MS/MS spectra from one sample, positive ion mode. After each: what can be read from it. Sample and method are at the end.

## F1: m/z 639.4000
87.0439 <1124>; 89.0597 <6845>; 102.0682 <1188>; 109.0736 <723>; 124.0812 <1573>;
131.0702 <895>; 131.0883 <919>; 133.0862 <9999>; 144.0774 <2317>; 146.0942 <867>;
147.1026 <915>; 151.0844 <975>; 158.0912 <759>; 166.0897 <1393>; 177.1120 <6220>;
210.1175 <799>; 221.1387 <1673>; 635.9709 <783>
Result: By mass alone: 89.0597 C4H9O2+, 87.0439 C4H7O2+. Commonly read as 89.0597 (polyethylene glycol unit), though other structures fit. No confident formula. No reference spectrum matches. Retention time: 343 s.

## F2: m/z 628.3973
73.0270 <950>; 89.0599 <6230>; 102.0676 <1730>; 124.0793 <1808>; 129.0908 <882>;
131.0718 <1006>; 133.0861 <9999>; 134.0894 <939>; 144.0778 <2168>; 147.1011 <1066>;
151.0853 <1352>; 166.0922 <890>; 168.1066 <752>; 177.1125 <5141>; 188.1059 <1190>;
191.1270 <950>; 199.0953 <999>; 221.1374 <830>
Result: By mass alone: 89.0599 C4H9O2+. Commonly read as 89.0599 (polyethylene glycol unit), though other structures fit. No confident formula. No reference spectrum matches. Retention time: 343 s.

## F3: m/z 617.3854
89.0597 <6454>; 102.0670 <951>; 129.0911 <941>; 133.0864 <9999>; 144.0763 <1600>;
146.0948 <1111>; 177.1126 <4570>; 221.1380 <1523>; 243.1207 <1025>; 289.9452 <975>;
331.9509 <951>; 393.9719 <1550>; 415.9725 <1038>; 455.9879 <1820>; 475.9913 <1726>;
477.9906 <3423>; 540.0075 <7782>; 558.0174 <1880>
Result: By mass alone: 144.0763 C5H10N3O2+, 129.0911 C7H13O2+, 89.0597 C4H9O2+. Commonly read as 89.0597 (polyethylene glycol unit), though other structures fit. No confident formula. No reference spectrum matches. Retention time: 344 s.

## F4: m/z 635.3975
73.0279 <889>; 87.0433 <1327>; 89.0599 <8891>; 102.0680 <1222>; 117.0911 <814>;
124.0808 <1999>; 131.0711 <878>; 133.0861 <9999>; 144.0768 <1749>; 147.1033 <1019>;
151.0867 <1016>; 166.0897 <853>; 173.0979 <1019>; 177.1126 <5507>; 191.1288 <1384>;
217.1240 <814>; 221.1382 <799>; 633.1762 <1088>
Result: By mass alone: 151.0867 C8H11N2O+, 144.0768 C5H10N3O2+, 131.0711 C6H11O3+, 117.0911 C6H13O2+, 89.0599 C4H9O2+, 87.0433 C4H7O2+, 73.0279 C3H5O2+. Commonly read as 89.0599 (polyethylene glycol unit), though other structures fit. No confident formula. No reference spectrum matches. Retention time: 344 s.

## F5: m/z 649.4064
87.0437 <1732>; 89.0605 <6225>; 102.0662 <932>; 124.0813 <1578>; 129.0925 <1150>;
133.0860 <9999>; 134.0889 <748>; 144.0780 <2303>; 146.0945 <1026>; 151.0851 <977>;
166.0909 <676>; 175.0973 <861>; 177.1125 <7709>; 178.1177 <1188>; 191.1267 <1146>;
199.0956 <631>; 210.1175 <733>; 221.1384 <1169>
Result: By mass alone: 102.0662 C3H8N3O+, 89.0605 C4H9O2+, 87.0437 C4H7O2+. Commonly read as 89.0605 (polyethylene glycol unit), though other structures fit. No confident formula. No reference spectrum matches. Retention time: 345 s.

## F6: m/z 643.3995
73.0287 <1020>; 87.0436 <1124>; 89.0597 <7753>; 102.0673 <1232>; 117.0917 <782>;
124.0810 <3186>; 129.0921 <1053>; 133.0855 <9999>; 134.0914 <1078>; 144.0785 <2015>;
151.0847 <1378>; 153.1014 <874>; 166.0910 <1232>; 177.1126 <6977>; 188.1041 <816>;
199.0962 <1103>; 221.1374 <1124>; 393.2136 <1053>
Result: By mass alone: 117.0917 C6H13O2+, 89.0597 C4H9O2+, 87.0436 C4H7O2+, 73.0287 C3H5O2+. Commonly read as 89.0597 (polyethylene glycol unit), though other structures fit. No confident formula. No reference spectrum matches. Retention time: 345 s.

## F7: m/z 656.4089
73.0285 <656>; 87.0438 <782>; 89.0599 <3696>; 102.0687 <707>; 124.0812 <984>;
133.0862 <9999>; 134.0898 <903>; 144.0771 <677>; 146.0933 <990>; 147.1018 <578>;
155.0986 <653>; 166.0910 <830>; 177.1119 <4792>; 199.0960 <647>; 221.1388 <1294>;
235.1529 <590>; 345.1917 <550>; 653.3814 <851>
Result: By mass alone: 147.1018 C7H15O3+, 89.0599 C4H9O2+, 87.0438 C4H7O2+, 73.0285 C3H5O2+. Commonly read as 89.0599 (polyethylene glycol unit), though other structures fit. No confident formula. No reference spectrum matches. Retention time: 345 s.

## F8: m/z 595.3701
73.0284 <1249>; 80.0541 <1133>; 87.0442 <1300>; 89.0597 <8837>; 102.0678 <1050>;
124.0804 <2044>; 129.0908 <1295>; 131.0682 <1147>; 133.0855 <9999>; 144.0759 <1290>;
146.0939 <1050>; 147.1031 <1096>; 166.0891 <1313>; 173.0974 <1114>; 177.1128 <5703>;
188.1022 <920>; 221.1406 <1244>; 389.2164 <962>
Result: By mass alone: 89.0597 C4H9O2+, 87.0442 C4H7O2+, 73.0284 C3H5O2+. Commonly read as 89.0597 (polyethylene glycol unit), though other structures fit. No confident formula. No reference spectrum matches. Retention time: 346 s.

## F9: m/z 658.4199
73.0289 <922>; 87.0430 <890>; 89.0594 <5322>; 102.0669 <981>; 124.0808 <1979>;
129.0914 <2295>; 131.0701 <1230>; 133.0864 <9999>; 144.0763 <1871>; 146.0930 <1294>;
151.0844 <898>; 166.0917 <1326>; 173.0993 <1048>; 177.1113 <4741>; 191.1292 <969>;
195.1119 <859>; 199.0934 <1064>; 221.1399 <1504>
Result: By mass alone: 144.0763 C5H10N3O2+, 129.0914 C7H13O2+, 89.0594 C4H9O2+, 73.0289 C3H5O2+. Commonly read as 89.0594 (polyethylene glycol unit), though other structures fit. No confident formula. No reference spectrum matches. Retention time: 346 s.

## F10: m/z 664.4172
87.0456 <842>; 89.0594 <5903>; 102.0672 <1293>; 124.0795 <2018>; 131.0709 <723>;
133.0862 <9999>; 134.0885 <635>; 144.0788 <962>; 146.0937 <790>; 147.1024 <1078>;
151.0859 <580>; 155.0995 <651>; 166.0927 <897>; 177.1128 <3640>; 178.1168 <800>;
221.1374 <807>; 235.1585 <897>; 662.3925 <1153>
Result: By mass alone: 147.1024 C7H15O3+, 131.0709 C6H11O3+, 89.0594 C4H9O2+. Commonly read as 89.0594 (polyethylene glycol unit), though other structures fit. No confident formula. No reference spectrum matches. Retention time: 347 s.

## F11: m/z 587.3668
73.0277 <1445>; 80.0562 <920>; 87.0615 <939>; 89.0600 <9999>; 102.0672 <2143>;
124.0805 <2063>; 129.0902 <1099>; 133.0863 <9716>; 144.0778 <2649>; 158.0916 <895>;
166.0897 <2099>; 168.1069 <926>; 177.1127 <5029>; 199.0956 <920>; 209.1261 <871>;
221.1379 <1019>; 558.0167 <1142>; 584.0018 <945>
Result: By mass alone: 89.0600 C4H9O2+, 73.0277 C3H5O2+. Commonly read as 89.0600 (polyethylene glycol unit), though other structures fit. No confident formula. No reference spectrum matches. Retention time: 347 s.

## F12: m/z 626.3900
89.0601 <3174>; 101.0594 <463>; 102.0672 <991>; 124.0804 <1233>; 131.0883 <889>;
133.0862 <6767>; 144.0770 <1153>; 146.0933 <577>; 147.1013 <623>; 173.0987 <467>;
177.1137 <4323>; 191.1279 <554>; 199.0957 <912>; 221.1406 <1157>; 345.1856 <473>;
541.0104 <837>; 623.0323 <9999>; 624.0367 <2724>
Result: By mass alone: 89.0601 C4H9O2+. Commonly read as 89.0601 (polyethylene glycol unit), though other structures fit. No confident formula. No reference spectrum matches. Retention time: 349 s.

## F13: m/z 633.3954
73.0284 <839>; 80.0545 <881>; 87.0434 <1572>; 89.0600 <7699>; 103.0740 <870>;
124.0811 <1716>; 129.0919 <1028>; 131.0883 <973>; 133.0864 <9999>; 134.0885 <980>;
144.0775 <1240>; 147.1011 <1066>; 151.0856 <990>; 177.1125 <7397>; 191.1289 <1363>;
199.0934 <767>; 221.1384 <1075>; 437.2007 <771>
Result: By mass alone: 129.0919 C7H13O2+, 89.0600 C4H9O2+, 87.0434 C4H7O2+, 73.0284 C3H5O2+. Commonly read as 89.0600 (polyethylene glycol unit), though other structures fit. No confident formula. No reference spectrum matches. Retention time: 349 s.

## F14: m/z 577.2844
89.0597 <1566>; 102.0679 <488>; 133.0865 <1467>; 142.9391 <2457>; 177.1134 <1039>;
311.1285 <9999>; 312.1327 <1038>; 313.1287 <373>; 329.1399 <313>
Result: By mass alone: 89.0597 C4H9O2+. Commonly read as 89.0597 (polyethylene glycol unit), though other structures fit. No confident formula. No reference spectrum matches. Retention time: 359 s.

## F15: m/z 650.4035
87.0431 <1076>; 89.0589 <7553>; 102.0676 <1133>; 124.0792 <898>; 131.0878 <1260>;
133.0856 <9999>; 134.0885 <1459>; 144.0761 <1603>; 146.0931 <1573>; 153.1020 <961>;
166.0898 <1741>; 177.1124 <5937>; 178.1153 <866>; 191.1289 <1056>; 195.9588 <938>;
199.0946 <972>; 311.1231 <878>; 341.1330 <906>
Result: Best ion formula, uncertain: C32H61NO10P+. Confidence 0.77. Retention time: 362 s.

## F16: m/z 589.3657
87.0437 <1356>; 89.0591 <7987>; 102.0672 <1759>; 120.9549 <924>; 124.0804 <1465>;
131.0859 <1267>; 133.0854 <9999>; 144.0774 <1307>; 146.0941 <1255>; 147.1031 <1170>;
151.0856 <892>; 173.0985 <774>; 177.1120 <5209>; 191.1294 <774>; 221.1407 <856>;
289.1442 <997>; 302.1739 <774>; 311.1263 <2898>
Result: C24H53N4O12+; most likely C24H49N3O12 as [M+NH4]+. No structure assigned. Confidence 0.76. Retention time: 363 s.
Ranked candidates for C24H49N3O12 [M+NH4]+: [N-]=[N+]=NCCOCCOCCOCCOCCOCCOCCOCCOCCOCCOCCOCCO: 0.44; other: 0.56

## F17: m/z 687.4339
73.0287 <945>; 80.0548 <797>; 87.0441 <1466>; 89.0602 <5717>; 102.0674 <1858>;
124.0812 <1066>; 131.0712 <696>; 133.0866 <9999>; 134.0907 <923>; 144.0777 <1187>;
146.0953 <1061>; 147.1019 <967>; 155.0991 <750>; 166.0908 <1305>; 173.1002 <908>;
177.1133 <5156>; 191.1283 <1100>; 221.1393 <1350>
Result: By mass alone: 147.1019 C7H15O3+, 89.0602 C4H9O2+, 87.0441 C4H7O2+, 73.0287 C3H5O2+. Commonly read as 89.0602 (polyethylene glycol unit), though other structures fit. No confident formula. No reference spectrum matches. Retention time: 365 s.

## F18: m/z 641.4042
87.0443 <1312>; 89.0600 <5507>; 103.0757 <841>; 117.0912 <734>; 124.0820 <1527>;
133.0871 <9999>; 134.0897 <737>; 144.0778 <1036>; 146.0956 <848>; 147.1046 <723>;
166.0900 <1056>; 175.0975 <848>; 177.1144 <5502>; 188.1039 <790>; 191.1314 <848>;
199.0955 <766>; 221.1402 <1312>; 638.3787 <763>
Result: By mass alone: 146.0956 C10H12N+, 117.0912 C6H13O2+, 103.0757 C5H11O2+, 89.0600 C4H9O2+, 87.0443 C4H7O2+. Commonly read as 89.0600 (polyethylene glycol unit), though other structures fit. No confident formula. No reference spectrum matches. Retention time: 365 s.

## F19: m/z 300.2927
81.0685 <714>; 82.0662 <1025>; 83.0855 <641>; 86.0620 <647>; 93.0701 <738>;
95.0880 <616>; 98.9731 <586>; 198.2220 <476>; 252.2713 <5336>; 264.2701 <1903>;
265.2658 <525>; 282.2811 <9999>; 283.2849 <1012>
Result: Mass differences fit H2O to 282.2811, 2 H2O to 264.2701. By mass alone: 93.0701 C7H9+, 83.0855 C6H11+. No confident formula. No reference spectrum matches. Retention time: 366 s.

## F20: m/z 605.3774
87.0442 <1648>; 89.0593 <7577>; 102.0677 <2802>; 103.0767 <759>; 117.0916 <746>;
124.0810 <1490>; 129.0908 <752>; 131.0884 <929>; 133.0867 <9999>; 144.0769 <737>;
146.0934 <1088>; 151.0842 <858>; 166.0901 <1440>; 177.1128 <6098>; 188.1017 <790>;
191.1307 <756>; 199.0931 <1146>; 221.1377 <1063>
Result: By mass alone: 117.0916 C6H13O2+, 89.0593 C4H9O2+, 87.0442 C4H7O2+. Commonly read as 89.0593 (polyethylene glycol unit), though other structures fit. No confident formula. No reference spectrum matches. Retention time: 368 s.

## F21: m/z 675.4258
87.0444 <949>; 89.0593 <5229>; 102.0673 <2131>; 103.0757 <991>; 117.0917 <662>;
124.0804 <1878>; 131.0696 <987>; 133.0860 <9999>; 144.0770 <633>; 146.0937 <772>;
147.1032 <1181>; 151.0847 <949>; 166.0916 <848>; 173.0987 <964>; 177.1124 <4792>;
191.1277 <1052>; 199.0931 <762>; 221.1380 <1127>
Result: By mass alone: 117.0917 C6H13O2+, 103.0757 C5H11O2+, 89.0593 C4H9O2+, 87.0444 C4H7O2+. Commonly read as 89.0593 (polyethylene glycol unit), though other structures fit. No confident formula. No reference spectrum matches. Retention time: 370 s.

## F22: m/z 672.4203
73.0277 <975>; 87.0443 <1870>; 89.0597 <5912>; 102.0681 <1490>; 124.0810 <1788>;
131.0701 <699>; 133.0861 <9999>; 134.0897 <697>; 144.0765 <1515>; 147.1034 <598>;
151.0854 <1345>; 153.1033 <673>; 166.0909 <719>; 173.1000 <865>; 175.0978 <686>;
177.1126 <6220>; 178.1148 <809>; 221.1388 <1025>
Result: By mass alone: 144.0765 C5H10N3O2+, 89.0597 C4H9O2+, 87.0443 C4H7O2+, 73.0277 C3H5O2+. Commonly read as 89.0597 (polyethylene glycol unit), though other structures fit. No confident formula. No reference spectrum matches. Retention time: 370 s.

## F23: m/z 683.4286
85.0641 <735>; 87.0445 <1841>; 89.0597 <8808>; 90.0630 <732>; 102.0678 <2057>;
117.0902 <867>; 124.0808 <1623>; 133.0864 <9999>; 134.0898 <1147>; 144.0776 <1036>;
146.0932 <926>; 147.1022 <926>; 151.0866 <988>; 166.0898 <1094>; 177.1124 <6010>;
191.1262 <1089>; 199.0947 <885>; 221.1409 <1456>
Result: By mass alone: 151.0866 C8H11N2O+, 147.1022 C7H15O3+, 89.0597 C4H9O2+, 87.0445 C4H7O2+. Commonly read as 89.0597 (polyethylene glycol unit), though other structures fit. No confident formula. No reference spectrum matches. Retention time: 372 s.

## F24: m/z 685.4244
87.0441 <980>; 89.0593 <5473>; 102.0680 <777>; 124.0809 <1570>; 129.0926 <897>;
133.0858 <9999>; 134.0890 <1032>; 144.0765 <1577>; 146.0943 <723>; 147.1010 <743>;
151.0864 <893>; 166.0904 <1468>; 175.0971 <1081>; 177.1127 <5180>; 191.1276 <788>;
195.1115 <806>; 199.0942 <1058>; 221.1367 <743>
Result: By mass alone: 144.0765 C5H10N3O2+, 89.0593 C4H9O2+, 87.0441 C4H7O2+. Commonly read as 89.0593 (polyethylene glycol unit), though other structures fit. No confident formula. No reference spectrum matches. Retention time: 373 s.

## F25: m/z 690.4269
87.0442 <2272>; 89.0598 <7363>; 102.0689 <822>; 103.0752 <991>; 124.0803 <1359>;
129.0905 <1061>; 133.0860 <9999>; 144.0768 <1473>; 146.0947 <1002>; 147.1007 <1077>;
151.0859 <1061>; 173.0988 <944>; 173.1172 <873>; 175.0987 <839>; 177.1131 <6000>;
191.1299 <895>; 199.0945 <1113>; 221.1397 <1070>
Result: By mass alone: 144.0768 C5H10N3O2+, 89.0598 C4H9O2+, 87.0442 C4H7O2+. Commonly read as 89.0598 (polyethylene glycol unit), though other structures fit. No confident formula. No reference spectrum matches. Retention time: 373 s.

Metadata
Sample origin: Homo sapiens
Mass spectrometer: maXis
Preparation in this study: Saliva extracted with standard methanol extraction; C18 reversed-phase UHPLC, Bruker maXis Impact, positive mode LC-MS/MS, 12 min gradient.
Sample metadata: material: saliva; time: time point 2; treatment: after tooth brushing; extract: methanol
Title: SEED - Saliva Metabolomics
